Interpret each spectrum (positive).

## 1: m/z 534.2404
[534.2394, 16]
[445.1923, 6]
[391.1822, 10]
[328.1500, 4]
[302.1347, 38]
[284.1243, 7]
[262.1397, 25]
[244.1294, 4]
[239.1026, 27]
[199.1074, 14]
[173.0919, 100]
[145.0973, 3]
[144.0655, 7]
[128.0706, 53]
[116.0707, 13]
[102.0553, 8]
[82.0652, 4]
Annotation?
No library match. Formula: undetermined. Low-mass fragments fit 173.0919 C7H13N2O3+, 144.0655 C6H10NO3+, 116.0707 C5H10NO2+, 102.0553 C4H8NO2+. Eluted at 2.2 min.

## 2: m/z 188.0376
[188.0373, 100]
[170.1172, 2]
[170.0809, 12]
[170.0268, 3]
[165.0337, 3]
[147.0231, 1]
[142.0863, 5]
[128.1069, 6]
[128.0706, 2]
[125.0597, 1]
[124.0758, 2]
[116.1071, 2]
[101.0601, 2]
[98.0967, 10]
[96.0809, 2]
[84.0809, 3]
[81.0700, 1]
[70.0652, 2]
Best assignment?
Tentative composition C7H10NO3S+. The call may need more than this one scan. Eluted at 2.5 min.

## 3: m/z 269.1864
[269.1859, 100] = C14H25N2O3+ precursor
[251.1755, 2]
[251.1030, 2]
[239.1266, 3]
[210.1125, 15] = C11H16NO3+ loss of C3H9N
[178.1337, 2]
[166.1226, 6] = C10H16NO+ loss of C4H9NO2
[164.1069, 21] = C10H14NO+ loss of C4H11NO2
[137.0457, 54]
[110.0603, 15] = C6H8NO+ loss of C8H17NO2
[98.0603, 9] = C5H8NO+ loss of C9H17NO2
What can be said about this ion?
Composition C14H25N2O3+; not identified further. A better scan would help confirm this. Eluted at 2.4 min.

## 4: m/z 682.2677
[479.1850, 16]
[276.1078, 20] = C11H18NO7+
[222.0973, 11] = C8H16NO6+
[204.0866, 99] = C8H14NO5+
[186.0759, 46] = C8H12NO4+
[168.0654, 47] = C8H10NO3+
[144.0656, 17] = C6H10NO3+
[138.0548, 100] = C7H8NO2+
[126.0549, 36] = C6H8NO2+
[98.0603, 4]
[96.0446, 5] = C5H6NO+
What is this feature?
Tentatively CC(=O)NC1C(O)OC(CO)C(OC2OC(CO)C(OC3OC(CO)C(O)C(O)C3NC(C)=O)C(OC(C)C(=O)O)C2NC(C)=O)C1O (C27H45N3O18, [M+H-H2O]+). Eluted at 2.4 min.
Structure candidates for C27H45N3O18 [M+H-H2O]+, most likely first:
  CC(=O)NC1C(O)OC(CO)C(OC2OC(CO)C(OC3OC(CO)C(O)C(O)C3NC(C)=O)C(OC(C)C(=O)O)C2NC(C)=O)C1O 0.50
  other 0.50

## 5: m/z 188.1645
[188.1642, 100] = C10H22NO2+ precursor
[170.1172, 1]
[170.0811, 1]
[142.1226, 1] = C8H16NO+ loss of C2H6O
[130.0862, 16] = C6H12NO2+ loss of C4H10
[129.0910, 13] = C7H13O2+ loss of C3H9N
[128.1069, 1] = C7H14NO+ loss of C3H8O
[128.0705, 2]
[113.0600, 1]
[112.0759, 6]
[111.0442, 1]
[100.0759, 2] = C5H10NO+ loss of C5H12O
[85.0649, 3] = C5H9O+ loss of C5H13NO
[84.0809, 1] = C5H10N+ loss of C5H12O2
[73.0284, 9] = C3H5O2+ loss of C7H17N
[69.0698, 1] = C5H9+ loss of C5H13NO2
[67.0542, 2] = C5H7+ loss of C5H15NO2
[60.0809, 1] = C3H10N+ loss of C7H12O2
Which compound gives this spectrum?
Ion C10H22NO2+, likely [M]+ of C10H22NO2; structure open. Eluted at 2.2 min.

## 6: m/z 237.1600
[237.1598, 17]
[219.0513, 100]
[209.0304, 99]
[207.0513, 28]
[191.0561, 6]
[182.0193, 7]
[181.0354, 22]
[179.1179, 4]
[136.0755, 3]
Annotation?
Tentative composition C13H21N2O2+. This ion alone may not settle the call. Some main peaks are unassigned, so the spectrum may be mixed. Eluted at 2.4 min.

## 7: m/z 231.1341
[231.1337, 4] = C10H19N2O4+ precursor
[155.1303, 9]
[140.1067, 14] = C8H14NO+ loss of C2H5NO3
[128.1068, 100] = C7H14NO+ loss of C3H5NO3
[127.0991, 3]
[126.0913, 35] = C7H12NO+ loss of C3H7NO3
[112.1122, 6] = C7H14N+ loss of C3H5NO4
[97.0888, 3]
[84.0808, 6] = C5H10N+ loss of C5H9NO4
[71.0729, 6]
[70.0651, 8] = C4H8N+ loss of C6H11NO4
What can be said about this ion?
Ion C10H19N2O4+, likely [M+H]+ of C10H18N2O4; structure open. Eluted at 2.5 min.

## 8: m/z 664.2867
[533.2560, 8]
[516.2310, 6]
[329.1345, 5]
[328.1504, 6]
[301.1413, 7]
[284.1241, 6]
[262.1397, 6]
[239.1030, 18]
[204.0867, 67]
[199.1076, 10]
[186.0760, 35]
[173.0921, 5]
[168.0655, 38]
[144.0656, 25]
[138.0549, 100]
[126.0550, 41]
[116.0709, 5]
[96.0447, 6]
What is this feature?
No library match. Formula: undetermined. Low-mass fragments fit 173.0921 C7H13N2O3+, 144.0656 C6H10NO3+, 116.0709 C5H10NO2+, 96.0447 C5H6NO+. Eluted at 2.4 min.

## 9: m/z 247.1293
[247.1290, 35] = C10H19N2O5+ precursor
[230.1024, 22] = C10H16NO5+ loss of NH3
[184.0966, 28] = C9H14NO3+ loss of CH5NO2
[156.1018, 4] = C8H14NO2+ loss of C2H5NO3
[130.0498, 22] = C5H8NO3+ (*C(=O)CCC(N)C(=O)O)
[118.0864, 98] = C5H12NO2+ (*NC(C(=O)O)C(C)C)
[84.0445, 41] = C4H6NO+ loss of C6H13NO4
[72.0808, 100] = C4H10N+ valine immonium
Annotation?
Likely gamma-glutamylvaline, CC(C)C(NC(=O)CCC(N)C(=O)O)C(=O)O (C10H18N2O5, [M+H]+). Class: Carboxylic acids and derivatives. Eluted at 2.4 min.
Structure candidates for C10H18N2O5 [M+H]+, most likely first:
  gamma-glutamylvaline, CC(C)C(NC(=O)CCC(N)C(=O)O)C(=O)O 0.71
  2-amino-5-[[(1S)-1-carboxybutyl]amino]-5-oxopentanoic acid, CCCC(NC(=O)CCC(N)C(=O)O)C(=O)O 0.04
  other 0.25

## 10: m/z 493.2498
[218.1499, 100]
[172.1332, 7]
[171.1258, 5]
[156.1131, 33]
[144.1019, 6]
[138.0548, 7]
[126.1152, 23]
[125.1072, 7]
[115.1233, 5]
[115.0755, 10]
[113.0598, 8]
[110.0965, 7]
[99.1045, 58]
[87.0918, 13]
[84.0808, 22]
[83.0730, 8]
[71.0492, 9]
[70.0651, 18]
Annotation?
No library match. Formula: undetermined. Low-mass fragments fit 125.1072 C7H13N2+, 115.1233 C6H15N2+, 115.0755 C6H11O2+, 110.0965 C7H12N+, 87.0918 C4H11N2+, 84.0808 C5H10N+, 70.0651 C4H8N+. Often a marker: 84.0808 (lysine or pipecolate immonium), 70.0651 (proline immonium); isomers are possible. Eluted at 2.5 min.

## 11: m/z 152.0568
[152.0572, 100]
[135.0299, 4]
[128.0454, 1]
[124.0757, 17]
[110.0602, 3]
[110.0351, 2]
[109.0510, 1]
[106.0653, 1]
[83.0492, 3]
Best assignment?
Composition C5H6N5O+; not identified further. Eluted at 2.2 min.

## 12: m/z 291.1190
[148.0604, 100] = C5H10NO4+ loss of C6H9NO3
[144.0656, 24] = C6H10NO3+ loss of C5H9NO4
[130.0498, 24] = C5H8NO3+ loss of C6H11NO4
[116.0707, 58] = C5H10NO2+ loss of C6H9NO5
[102.0553, 31] = C4H8NO2+ loss of C7H11NO5
[84.0445, 15] = C4H6NO+
Annotation?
[M+H]+ of C11H18N2O7; a weak lead is CC(O)C(=O)NC(C)C(=O)NC(CCC(=O)O)C(=O)O or something close to it. Eluted at 2.3 min.
Structure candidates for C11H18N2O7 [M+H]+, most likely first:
  CC(O)C(=O)NC(C)C(=O)NC(CCC(=O)O)C(=O)O 0.69
  other 0.31

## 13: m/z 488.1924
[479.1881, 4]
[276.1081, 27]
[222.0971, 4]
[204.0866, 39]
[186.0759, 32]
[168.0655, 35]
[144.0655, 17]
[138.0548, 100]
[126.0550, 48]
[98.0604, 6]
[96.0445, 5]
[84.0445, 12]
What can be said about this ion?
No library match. Formula candidates: C25H30NO9+ 0.65. If C25H30NO9+: main product ions: 276.1081 C11H18NO7+, 204.0866 C8H14NO5+, 186.0759 C8H12NO4+, 168.0655 C8H10NO3+. Eluted at 2.4 min.

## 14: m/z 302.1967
[302.1962, 100] = C15H28NO5+ precursor
[246.1337, 2]
[202.1070, 64] = C9H16NO4+ loss of C6H12O
[162.0760, 21] = C6H12NO4+ loss of C9H16O
[145.0495, 11] = C6H9O4+ (*CCOC(=O)CCC(=O)O)
[123.1169, 3] = C9H15+ loss of C6H13NO5
[85.0649, 5] = C5H9O+
[84.0809, 2]
What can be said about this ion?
Likely CC1(C)CC(O)CC(C)(C)N1CCOC(=O)CCC(=O)O (C15H27NO5, [M+H]+). Eluted at 2.4 min.
Structure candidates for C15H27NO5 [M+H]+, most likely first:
  CC1(C)CC(O)CC(C)(C)N1CCOC(=O)CCC(=O)O 0.73
  other 0.27

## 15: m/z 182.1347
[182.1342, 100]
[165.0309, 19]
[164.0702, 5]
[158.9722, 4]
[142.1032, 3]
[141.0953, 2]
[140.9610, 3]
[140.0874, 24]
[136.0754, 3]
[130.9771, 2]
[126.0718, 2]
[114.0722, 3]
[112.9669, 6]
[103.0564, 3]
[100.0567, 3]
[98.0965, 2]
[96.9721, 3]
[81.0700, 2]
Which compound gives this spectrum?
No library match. Formula: undetermined. Mass differences fit C3H6 to 140.0874, C5H8 to 114.0722. Eluted at 2.5 min.

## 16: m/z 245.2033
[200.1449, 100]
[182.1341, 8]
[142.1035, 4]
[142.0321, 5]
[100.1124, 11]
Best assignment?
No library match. Formula: undetermined. Mass differences fit C2H7N to 200.1449. Low-mass fragments fit 100.1124 C6H14N+. Eluted at 2.5 min.

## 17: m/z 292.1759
[292.1739, 67] = C13H26NO6+ precursor
[274.1611, 7]
[229.0713, 4]
[174.1488, 51] = C9H20NO2+ loss of C4H6O4
[159.0652, 25] = C7H11O4+ loss of C6H15NO2
[156.1384, 16] = C9H18NO+ loss of C4H8O5
[149.0644, 8]
[148.0606, 10] = C5H10NO4+ loss of C8H16O2
[146.0731, 100] = C10H10O+•
[141.0544, 4]
[134.1173, 5] = C6H16NO2+ loss of C7H10O4
[117.0741, 5]
[116.1071, 8] = C6H14NO+ loss of C7H12O5
[116.0707, 8] = C5H10NO2+ loss of C8H16O4
[102.0552, 4]
[101.0601, 10] = C5H9O2+ loss of C8H17NO4
[101.0236, 15] = C4H5O3+ loss of C9H21NO3
[98.0967, 14] = C6H12N+ loss of C7H14O6
Identity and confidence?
Tentative composition C13H26NO6+. This ion alone may not settle the call. Eluted at 2.4 min.

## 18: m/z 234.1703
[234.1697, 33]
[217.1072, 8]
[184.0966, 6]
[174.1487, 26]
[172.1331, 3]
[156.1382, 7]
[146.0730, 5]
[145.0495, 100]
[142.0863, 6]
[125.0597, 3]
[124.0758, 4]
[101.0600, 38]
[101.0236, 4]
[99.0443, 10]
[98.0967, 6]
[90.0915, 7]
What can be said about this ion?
Composition C11H24NO4+; not identified further. Eluted at 2.3 min.

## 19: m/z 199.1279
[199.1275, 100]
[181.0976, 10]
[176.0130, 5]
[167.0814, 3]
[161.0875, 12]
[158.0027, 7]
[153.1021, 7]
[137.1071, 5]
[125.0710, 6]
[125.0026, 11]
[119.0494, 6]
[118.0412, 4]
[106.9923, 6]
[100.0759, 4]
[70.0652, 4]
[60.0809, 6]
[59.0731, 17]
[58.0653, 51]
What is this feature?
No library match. Formula: undetermined. Low-mass fragments fit 137.1071 C8H13N2+, 70.0652 C4H8N+, 60.0809 C3H10N+, 58.0653 C3H8N+. Eluted at 2.4 min.

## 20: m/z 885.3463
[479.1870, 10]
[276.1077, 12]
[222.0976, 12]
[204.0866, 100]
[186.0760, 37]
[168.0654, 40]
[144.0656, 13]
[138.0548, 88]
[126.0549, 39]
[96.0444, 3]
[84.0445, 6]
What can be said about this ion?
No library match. Formula: undetermined. Low-mass fragments fit 144.0656 C6H10NO3+, 84.0445 C4H6NO+. Eluted at 2.2 min.

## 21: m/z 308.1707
[308.1705, 39] = C13H26NO7+ precursor
[250.1549, 4]
[181.0970, 4]
[159.0651, 100] = C7H11O4+ loss of C6H15NO3
[150.1125, 15] = C6H16NO3+ loss of C7H10O4
[141.0545, 7] = C7H9O3+ loss of C6H17NO4
[101.0236, 52] = C4H5O3+
Annotation?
Tentative composition C13H26NO7+. Eluted at 2.5 min.

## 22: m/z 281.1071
[281.1075, 100] = C12H17N4O2S+ precursor
[263.1389, 5]
[263.1040, 4]
[223.1442, 100]
[205.1341, 4] = C12H17N2O+ loss of N2OS
[165.0771, 7] = C7H9N4O+ loss of C5H8OS
[164.0469, 15]
[154.0862, 10] = C8H12NO2+ loss of C4H5N3S
[138.0912, 6] = C8H12NO+ loss of C4H5N3OS
[137.0459, 14] = C5H5N4O+ loss of C7H12OS
[125.1073, 6] = C7H13N2+ loss of C5H4N2O2S
[123.0792, 60] = C6H9N3+•
[122.0713, 21] = C6H8N3+ loss of C6H9NO2S
[100.0756, 4] = C5H10NO+ loss of C7H7N3OS
[99.0442, 5] = C5H7O2+ loss of C7H10N4S
[84.0809, 41] = C5H10N+ loss of C7H7N3O2S
[81.0447, 5] = C4H5N2+
[72.0807, 5] = C4H10N+
What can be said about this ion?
Tentative composition C12H17N4O2S+. Eluted at 2.5 min.
Structure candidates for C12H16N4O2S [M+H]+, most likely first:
  Cc1ncc(Cn2c(C)c(CCO)sc2=O)c(N)n1 0.18
  other 0.82

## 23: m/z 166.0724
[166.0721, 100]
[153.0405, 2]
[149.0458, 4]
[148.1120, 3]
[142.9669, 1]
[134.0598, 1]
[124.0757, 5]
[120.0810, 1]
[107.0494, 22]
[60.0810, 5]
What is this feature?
Tentative composition C6H8N5O+. A better scan would help confirm this. Eluted at 2.3 min.

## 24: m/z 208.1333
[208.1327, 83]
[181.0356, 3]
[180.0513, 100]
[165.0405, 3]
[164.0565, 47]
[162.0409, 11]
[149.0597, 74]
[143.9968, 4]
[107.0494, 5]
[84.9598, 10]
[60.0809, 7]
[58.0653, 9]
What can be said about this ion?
Tentative composition C12H18NO2+. Eluted at 2.3 min.

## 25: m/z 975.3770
[479.1865, 16]
[276.1080, 18] = C11H18NO7+
[222.0974, 15] = C8H16NO6+
[204.0867, 100] = C8H14NO5+
[186.0759, 35] = C8H12NO4+
[168.0655, 38] = C8H10NO3+
[144.0656, 13] = C6H10NO3+
[138.0549, 88] = C7H8NO2+
[126.0550, 34] = C6H8NO2+
[98.0603, 4]
[96.0445, 4]
[84.0445, 5] = C4H6NO+
What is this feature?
[M+H]+ of C38H62N4O25; a weak lead is CC(=O)NC1C(O)OC(CO)C(OC2OC(CO)C(OC3OC(CO)C(OC4OC(CO)C(O)C(OC(C)C(=O)O)C4NC(C)=O)C(O)C3NC(C)=O)C(OC(C)C(=O)O)C2NC(C)=O)C1O or something close to it. Eluted at 2.3 min.
Structure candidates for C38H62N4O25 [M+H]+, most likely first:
  CC(=O)NC1C(O)OC(CO)C(OC2OC(CO)C(OC3OC(CO)C(OC4OC(CO)C(O)C(OC(C)C(=O)O)C4NC(C)=O)C(O)C3NC(C)=O)C(OC(C)C(=O)O)C2NC(C)=O)C1O 0.25
  opyranose, CC(=O)NC1C(OC2C(CO)OC(OC3C(CO)OC(OC4C(CO)OC(O)C(NC(C)=O)C4OC(C)C(=O)O)C(NC(C)=O)C3O)C(NC(C)=O)C2OC(C)C(=O)O)OC(CO)C(O)C1O 0.20
  CC(=O)NC1C(O)OC(CO)C(OC2OC(CO)C(OC3OC(CO)C(OC4OC(CO)C(O)C(OC(=O)C(C)O)C4NC(C)=O)C(O)C3NC(C)=O)C(OC(=O)C(C)O)C2NC(C)=O)C1O 0.09
  other 0.46

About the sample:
Species named by the depositors: Cyanobacteria
Instrument: Q Exactive
Preparation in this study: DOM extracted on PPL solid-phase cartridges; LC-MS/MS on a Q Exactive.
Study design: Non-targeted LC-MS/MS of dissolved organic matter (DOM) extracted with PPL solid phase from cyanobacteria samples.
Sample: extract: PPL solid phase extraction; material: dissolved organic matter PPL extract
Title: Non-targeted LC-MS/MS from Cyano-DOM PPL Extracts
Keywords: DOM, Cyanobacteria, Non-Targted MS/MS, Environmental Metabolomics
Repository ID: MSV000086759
